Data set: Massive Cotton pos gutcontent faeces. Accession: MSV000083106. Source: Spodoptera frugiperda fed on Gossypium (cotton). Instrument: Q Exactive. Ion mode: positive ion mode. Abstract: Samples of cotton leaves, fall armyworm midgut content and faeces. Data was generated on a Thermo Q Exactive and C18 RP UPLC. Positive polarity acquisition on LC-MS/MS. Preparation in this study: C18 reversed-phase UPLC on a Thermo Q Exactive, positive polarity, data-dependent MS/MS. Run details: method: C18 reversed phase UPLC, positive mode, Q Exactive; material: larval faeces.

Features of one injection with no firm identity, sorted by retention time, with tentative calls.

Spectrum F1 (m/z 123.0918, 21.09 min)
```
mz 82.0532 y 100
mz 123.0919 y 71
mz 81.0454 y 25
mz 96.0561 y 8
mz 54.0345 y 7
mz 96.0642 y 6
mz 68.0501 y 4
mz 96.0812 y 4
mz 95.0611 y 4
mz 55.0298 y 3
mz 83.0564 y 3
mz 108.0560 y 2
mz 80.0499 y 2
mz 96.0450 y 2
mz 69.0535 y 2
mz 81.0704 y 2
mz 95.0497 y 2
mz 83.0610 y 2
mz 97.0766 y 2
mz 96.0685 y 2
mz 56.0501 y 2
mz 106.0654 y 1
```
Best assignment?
Ion C7H11N2+, likely [M+H]+ of C7H10N2; structure open. (p = 0.81).
Annotated peaks: 54.0345 C3H4N+ loss of C4H7N; 81.0454 C4H5N2+ loss of C3H6; 123.0919 C7H11N2+ (precursor)
Candidates for C7H10N2 [M+H]+, with the chance of each: N-prop-2-enyl-1H-pyrrol-2-amine, C=CCNc1ccc[nH]1, p=0.26; N-prop-2-enyl-1H-pyrrol-3-amine, C=CCNc1cc[nH]c1, p=0.11; N-prop-2-enylpyrrol-1-amine, C=CCNn1cccc1, p=0.04; none of these, p=0.59

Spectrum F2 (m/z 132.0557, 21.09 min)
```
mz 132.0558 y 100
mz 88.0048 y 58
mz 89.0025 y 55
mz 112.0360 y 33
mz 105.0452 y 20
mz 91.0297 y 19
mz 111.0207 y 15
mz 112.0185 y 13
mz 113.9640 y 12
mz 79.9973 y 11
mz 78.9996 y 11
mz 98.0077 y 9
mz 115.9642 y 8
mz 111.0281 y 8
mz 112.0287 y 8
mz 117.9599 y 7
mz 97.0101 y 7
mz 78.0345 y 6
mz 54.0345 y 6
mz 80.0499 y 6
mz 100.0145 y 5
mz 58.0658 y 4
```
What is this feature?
The ion is C7H6N3+. May be an in-source fragment.

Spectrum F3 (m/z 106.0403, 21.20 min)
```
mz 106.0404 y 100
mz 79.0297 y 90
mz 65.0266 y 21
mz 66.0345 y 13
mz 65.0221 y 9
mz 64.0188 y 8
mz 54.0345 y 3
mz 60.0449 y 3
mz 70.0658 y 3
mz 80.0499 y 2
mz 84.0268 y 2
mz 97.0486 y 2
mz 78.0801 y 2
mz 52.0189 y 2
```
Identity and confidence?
Ion C5H4N3+, likely [M+H]+ of C5H3N3; structure open. (p = 0.79).
Annotated peaks: 64.0188 C4H2N+ loss of CH2N2; 65.0266 C4H3N+•; 66.0345 C4H4N+ loss of CN2; 79.0297 C4H3N2+ loss of HCN; 106.0404 C5H4N3+ (precursor)
Candidates for C5H3N3 [M+H]+, with the chance of each: pyridazine-3-carbonitrile, N#Cc1cccnn1, p=0.04; 2-pyrazol-4-ylideneacetonitrile, N#CC=C1C=NN=C1, p=0.04; pyrrolo[3,4-c]pyrazole, C1=NC=C2C=NN=C12, p=0.04; none of these, p=0.88

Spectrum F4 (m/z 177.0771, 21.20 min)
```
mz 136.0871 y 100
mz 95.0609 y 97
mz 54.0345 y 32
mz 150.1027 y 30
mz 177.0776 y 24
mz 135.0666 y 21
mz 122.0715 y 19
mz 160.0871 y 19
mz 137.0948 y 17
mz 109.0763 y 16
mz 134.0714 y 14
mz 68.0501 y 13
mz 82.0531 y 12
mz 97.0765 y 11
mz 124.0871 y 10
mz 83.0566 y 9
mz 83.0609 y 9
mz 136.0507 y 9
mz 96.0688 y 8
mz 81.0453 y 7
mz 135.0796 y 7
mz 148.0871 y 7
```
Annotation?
The ion is C8H9N4O+. (p = 0.93).
Annotated peaks: 54.0345 C3H4N+; 68.0501 C4H6N+; 81.0453 C4H5N2+ loss of C4H4N2O; 83.0609 C4H7N2+ loss of C4H2N2O; 95.0609 C5H7N2+ loss of C3H2N2O; 109.0763 C6H9N2+ loss of C2N2O; 122.0715 C6H8N3+ loss of C2HNO; 134.0714 C7H8N3+ loss of HNCO; 135.0666 C6H7N4+ loss of C2H2O; 136.0507 C6H6N3O+ loss of C2H3N; 177.0776 C8H9N4O+ (precursor)

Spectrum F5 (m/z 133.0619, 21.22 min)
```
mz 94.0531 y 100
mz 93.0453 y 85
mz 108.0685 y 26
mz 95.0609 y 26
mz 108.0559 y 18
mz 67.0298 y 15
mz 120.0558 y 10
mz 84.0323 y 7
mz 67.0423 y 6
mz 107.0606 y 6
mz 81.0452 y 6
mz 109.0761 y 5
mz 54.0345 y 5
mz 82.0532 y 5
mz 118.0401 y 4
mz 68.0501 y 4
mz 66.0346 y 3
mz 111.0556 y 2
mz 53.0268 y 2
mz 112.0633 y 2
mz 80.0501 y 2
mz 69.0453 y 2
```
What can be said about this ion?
Small ions: 120.0558 C6H6N3+, 95.0609 C5H7N2+, 81.0452 C4H5N2+, 67.0298 C3H3N2+, 54.0345 C3H4N+. No formula scored well. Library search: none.

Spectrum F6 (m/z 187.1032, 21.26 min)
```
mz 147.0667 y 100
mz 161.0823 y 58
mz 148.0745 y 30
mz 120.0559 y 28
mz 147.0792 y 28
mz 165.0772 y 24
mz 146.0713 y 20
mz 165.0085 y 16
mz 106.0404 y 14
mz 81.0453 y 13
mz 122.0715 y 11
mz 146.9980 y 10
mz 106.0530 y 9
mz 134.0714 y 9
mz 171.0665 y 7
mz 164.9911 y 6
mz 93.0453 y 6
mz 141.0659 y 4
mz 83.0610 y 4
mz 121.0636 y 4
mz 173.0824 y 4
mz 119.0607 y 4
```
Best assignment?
Small ions: 81.0453 C4H5N2+. No formula scored well. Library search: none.

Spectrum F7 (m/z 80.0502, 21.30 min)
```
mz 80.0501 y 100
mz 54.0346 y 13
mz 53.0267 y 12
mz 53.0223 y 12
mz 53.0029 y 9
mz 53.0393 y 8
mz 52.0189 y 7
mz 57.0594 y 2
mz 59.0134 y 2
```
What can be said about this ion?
Neutral losses: HCN to 53.0393, C2H4 to 52.0189. Small ions: 54.0346 C3H4N+, 53.0393 C4H5+, 52.0189 C3H2N+. No formula scored well. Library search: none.

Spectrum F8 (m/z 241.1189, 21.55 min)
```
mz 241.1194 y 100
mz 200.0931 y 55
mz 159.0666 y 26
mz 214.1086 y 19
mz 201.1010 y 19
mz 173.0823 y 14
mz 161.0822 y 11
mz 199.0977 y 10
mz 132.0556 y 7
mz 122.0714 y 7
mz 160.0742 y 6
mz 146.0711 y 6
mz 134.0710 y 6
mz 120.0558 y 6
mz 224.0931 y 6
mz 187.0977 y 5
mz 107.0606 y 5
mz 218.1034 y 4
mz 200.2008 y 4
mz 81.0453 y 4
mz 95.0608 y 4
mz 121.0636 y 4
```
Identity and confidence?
Best ion formula, uncertain: C12H13N6+. Another ion of the same compound would help confirm this. (p = 0.86).
Annotated peaks: 81.0453 C4H5N2+; 95.0608 C5H7N2+; 107.0606 C6H7N2+; 120.0558 C6H6N3+; 122.0714 C6H8N3+; 132.0556 C7H6N3+; 134.0710 C7H8N3+; 146.0711 C8H8N3+ loss of C4H5N3; 159.0666 C8H7N4+ loss of C4H6N2; 160.0742 C8H8N4+•; 161.0822 C8H9N4+ loss of C4H4N2; 173.0823 C9H9N4+ loss of C3H4N2; 187.0977 C10H11N4+ loss of C2H2N2; 199.0977 C11H11N4+ loss of CH2N2; 200.0931 C10H10N5+ loss of C2H3N; 201.1010 C10H11N5+•; 214.1086 C11H12N5+ loss of HCN; 224.0931 C12H10N5+ loss of NH3; 241.1194 C12H13N6+ (precursor)

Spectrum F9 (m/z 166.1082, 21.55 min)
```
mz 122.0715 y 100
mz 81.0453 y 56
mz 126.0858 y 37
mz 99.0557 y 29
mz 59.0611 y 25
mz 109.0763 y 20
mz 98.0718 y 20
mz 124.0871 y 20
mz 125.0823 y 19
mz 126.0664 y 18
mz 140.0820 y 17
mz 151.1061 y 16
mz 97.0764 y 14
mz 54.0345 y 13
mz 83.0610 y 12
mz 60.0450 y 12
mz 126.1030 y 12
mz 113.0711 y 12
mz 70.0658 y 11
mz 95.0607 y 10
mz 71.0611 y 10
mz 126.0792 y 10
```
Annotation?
Best ion formula, uncertain: C7H12N5+. This spectrum alone may not be enough to confirm it. (p = 0.79).
Annotated peaks: 54.0345 C3H4N+; 59.0611 C2H7N2+; 70.0658 C4H8N+ loss of C3H4N4; 71.0611 C3H7N2+ loss of C4H5N3; 81.0453 C4H5N2+ loss of C3H7N3; 83.0610 C4H7N2+ loss of C3H5N3; 95.0607 C5H7N2+ loss of C2H5N3; 97.0764 C5H9N2+ loss of C2H3N3; 98.0718 C4H8N3+ loss of C3H4N2; 109.0763 C6H9N2+ loss of CH3N3; 122.0715 C6H8N3+ loss of CH4N2; 124.0871 C6H10N3+ loss of CH2N2; 125.0823 C5H9N4+ loss of C2H3N; 126.1030 C6H12N3+ loss of CN2

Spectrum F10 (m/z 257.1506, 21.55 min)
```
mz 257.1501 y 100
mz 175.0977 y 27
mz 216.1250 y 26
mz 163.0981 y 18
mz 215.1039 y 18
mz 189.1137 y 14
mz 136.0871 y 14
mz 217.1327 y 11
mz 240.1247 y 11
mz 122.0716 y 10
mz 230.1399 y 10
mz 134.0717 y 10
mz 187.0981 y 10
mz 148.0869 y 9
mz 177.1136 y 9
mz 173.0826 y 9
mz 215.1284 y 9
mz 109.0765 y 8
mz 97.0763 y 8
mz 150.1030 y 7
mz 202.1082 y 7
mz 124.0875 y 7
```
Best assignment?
Neutral losses: NH3 to 240.1247, HCN to 230.1399, C3H6 to 215.1039. Ranked ion formulas (unconfirmed): C13H17N6+ (87% of fragment height). Under C13H17N6+: peaks explained: 240.1247 C13H14N5+, 230.1399 C12H16N5+, 216.1250 C11H14N5+, 215.1039 C10H11N6+, 189.1137 C10H13N4+, 187.0981 C10H11N4+, 175.0977 C9H11N4+, 173.0826 C9H9N4+, 163.0981 C8H11N4+, 150.1030 C8H12N3+, 148.0869 C8H10N3+, 136.0871 C7H10N3+, 134.0717 C7H8N3+, 124.0875 C6H10N3+, 122.0716 C6H8N3+, 109.0765 C6H9N2+, 97.0763 C5H9N2+. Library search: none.

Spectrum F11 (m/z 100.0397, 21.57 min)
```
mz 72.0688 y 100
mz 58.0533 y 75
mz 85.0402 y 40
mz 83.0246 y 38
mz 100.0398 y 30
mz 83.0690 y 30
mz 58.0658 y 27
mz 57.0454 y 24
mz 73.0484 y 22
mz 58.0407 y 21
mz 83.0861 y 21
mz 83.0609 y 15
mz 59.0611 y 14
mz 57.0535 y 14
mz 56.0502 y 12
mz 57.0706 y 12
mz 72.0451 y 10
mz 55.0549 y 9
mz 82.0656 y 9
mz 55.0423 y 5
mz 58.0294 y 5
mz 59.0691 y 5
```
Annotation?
Neutral losses: CO to 72.0451, CO2 to 56.0502. Small ions: 72.0451 C3H6NO+, 56.0502 C3H6N+. No formula scored well. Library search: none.

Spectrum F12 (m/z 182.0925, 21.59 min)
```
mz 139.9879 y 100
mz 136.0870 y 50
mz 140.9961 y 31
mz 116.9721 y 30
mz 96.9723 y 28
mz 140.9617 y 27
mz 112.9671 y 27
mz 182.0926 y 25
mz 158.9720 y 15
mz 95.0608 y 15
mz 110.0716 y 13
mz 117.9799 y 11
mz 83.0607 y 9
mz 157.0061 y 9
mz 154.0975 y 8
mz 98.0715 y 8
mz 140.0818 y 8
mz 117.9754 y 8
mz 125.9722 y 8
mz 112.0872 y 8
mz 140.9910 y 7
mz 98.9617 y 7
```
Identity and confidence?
Best ion formula, uncertain: C8H12N3O2+. Another ion of the same compound would help confirm this. Some main peaks are unassigned, so the spectrum may be mixed.

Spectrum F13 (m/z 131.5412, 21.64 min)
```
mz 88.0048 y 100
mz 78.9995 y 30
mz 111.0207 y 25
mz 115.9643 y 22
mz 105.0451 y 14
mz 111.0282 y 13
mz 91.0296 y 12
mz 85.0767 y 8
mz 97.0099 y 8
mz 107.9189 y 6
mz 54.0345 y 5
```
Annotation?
No formula scored well. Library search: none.

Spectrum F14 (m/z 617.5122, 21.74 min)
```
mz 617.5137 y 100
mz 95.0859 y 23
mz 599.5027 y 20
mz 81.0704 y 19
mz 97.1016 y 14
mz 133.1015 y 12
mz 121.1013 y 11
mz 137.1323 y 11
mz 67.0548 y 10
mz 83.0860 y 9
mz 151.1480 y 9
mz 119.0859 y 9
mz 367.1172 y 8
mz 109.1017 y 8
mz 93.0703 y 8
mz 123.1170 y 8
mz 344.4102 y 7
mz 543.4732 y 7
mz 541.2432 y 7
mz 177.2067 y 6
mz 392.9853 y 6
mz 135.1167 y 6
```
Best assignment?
Neutral losses: H2O to 599.5027. Small ions: 151.1480 C11H19+, 135.1167 C10H15+, 133.1015 C10H13+, 123.1170 C9H15+, 121.1013 C9H13+, 119.0859 C9H11+, 109.1017 C8H13+, 97.1016 C7H13+, 95.0859 C7H11+, 93.0703 C7H9+, 83.0860 C6H11+, 81.0704 C6H9+, 67.0548 C5H7+. No formula scored well. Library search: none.

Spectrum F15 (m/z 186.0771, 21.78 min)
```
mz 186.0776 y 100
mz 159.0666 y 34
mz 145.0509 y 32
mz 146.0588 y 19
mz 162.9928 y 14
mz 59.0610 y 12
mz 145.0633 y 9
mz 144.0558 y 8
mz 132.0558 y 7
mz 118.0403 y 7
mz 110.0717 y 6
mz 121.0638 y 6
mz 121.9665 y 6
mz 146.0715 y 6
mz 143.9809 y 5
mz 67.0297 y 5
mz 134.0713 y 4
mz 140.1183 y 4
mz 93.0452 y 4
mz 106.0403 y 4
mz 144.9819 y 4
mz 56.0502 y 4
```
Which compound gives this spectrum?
Best ion formula, uncertain: C9H8N5+. This spectrum alone may not be enough to confirm it. (p = 0.81).
Annotated peaks: 67.0297 C3H3N2+; 93.0452 C5H5N2+ loss of C4H3N3; 106.0403 C5H4N3+ loss of C4H4N2; 118.0403 C6H4N3+ loss of C3H4N2; 132.0558 C7H6N3+ loss of C2H2N2; 144.0558 C8H6N3+ loss of CH2N2; 145.0509 C7H5N4+ loss of C2H3N; 145.0633 C8H7N3+•; 146.0588 C7H6N4+•; 146.0715 C8H8N3+ loss of CN2; 159.0666 C8H7N4+ loss of HCN; 186.0776 C9H8N5+ (precursor)

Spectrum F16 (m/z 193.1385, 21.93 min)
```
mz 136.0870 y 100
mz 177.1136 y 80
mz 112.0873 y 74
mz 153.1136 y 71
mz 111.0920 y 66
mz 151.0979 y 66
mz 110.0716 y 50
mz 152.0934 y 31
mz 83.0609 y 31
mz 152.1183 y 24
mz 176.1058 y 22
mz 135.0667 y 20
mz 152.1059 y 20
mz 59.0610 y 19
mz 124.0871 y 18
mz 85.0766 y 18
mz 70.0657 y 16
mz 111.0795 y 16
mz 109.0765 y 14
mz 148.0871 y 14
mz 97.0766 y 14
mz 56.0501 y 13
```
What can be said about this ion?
Small ions: 59.0610 C2H7N2+. No formula scored well. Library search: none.

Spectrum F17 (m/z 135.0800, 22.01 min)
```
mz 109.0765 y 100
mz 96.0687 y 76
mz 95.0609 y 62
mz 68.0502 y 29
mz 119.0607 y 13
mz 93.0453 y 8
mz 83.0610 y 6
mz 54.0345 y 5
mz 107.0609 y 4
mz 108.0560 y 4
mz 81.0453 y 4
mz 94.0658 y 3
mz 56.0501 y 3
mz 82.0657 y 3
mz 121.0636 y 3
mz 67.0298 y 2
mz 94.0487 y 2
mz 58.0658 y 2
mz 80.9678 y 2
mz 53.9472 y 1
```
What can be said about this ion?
Small ions: 119.0607 C7H7N2+, 95.0609 C5H7N2+, 93.0453 C5H5N2+, 68.0502 C4H6N+. No formula scored well. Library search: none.

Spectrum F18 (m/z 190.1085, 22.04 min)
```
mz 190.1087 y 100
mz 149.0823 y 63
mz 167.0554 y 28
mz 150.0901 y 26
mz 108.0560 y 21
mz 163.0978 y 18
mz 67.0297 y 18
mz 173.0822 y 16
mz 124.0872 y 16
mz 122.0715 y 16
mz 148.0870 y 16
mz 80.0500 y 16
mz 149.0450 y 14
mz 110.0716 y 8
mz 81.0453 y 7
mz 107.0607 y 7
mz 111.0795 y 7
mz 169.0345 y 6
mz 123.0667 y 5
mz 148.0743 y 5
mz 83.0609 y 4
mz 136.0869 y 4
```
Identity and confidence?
Best ion formula, uncertain: C9H12N5+. (p = 0.76).
Annotated peaks: 67.0297 C3H3N2+; 80.0500 C5H6N+; 81.0453 C4H5N2+; 83.0609 C4H7N2+; 107.0607 C6H7N2+ loss of C3H5N3; 108.0560 C5H6N3+ loss of C4H6N2; 110.0716 C5H8N3+ loss of C4H4N2; 122.0715 C6H8N3+ loss of C3H4N2; 123.0667 C5H7N4+ loss of C4H5N; 124.0872 C6H10N3+ loss of C3H2N2; 136.0869 C7H10N3+ loss of C2H2N2; 148.0870 C8H10N3+ loss of CH2N2; 149.0823 C7H9N4+ loss of C2H3N; 150.0901 C7H10N4+•; 163.0978 C8H11N4+ loss of HCN; 173.0822 C9H9N4+ loss of NH3; 190.1087 C9H12N5+ (precursor)

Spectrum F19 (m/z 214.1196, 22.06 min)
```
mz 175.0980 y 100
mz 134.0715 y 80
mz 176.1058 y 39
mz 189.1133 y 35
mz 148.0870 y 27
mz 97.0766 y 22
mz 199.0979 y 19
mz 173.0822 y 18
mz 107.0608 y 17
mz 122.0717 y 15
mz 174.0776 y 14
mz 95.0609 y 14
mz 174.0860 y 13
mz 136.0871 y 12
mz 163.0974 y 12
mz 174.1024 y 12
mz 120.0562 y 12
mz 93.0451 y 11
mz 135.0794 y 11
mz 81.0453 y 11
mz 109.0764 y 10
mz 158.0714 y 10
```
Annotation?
Small ions: 158.0714 C9H8N3+, 148.0870 C8H10N3+, 136.0871 C7H10N3+, 122.0717 C6H8N3+, 109.0764 C6H9N2+, 107.0608 C6H7N2+, 97.0766 C5H9N2+, 95.0609 C5H7N2+, 93.0451 C5H5N2+, 81.0453 C4H5N2+. No formula scored well. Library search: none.

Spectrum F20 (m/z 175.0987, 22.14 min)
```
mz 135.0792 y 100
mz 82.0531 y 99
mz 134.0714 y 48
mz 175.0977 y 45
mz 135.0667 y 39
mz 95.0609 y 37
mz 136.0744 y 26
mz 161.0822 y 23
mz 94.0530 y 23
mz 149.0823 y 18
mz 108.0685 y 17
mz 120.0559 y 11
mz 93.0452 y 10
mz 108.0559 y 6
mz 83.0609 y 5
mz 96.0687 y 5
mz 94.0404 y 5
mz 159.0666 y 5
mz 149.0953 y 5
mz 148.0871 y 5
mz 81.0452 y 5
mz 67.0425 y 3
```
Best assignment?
Small ions: 161.0822 C8H9N4+, 159.0666 C8H7N4+, 149.0823 C7H9N4+, 135.0667 C6H7N4+, 134.0714 C7H8N3+, 120.0559 C6H6N3+, 108.0559 C5H6N3+, 95.0609 C5H7N2+, 94.0404 C4H4N3+, 93.0452 C5H5N2+, 83.0609 C4H7N2+. No formula scored well. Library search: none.

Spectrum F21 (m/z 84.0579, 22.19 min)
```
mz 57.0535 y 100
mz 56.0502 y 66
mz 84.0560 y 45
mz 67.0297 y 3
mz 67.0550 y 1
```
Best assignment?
Ion C3H6N3+, likely [M+H]+ of C3H5N3; structure open.

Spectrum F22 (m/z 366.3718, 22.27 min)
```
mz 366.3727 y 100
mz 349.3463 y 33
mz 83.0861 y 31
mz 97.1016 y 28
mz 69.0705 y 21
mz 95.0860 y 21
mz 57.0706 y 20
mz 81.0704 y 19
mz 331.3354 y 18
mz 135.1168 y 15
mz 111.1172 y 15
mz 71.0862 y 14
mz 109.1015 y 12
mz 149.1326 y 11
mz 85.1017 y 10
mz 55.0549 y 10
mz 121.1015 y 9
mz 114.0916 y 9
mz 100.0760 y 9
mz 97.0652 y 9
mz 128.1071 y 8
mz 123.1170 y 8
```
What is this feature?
The ion is C24H48NO+. (p = 1.00).
Annotated peaks: 55.0549 C4H7+; 57.0706 C4H9+; 69.0705 C5H9+; 71.0862 C5H11+; 81.0704 C6H9+; 83.0861 C6H11+; 85.1017 C6H13+; 95.0860 C7H11+; 97.0652 C6H9O+; 97.1016 C7H13+; 100.0760 C5H10NO+; 109.1015 C8H13+; 111.1172 C8H15+; 114.0916 C6H12NO+; 121.1015 C9H13+; 123.1170 C9H15+; 128.1071 C7H14NO+; 135.1168 C10H15+; 149.1326 C11H17+; 366.3727 C24H48NO+ (precursor)
